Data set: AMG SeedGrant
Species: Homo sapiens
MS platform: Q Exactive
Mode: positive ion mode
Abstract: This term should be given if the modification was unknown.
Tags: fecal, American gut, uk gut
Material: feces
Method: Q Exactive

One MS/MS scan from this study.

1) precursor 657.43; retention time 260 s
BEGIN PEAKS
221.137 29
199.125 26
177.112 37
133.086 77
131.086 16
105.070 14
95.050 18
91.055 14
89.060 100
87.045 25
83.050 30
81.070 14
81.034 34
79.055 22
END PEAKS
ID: By mass alone: 89.060 C4H9O2+, 83.050 C5H7O+, 81.034 C5H5O+.
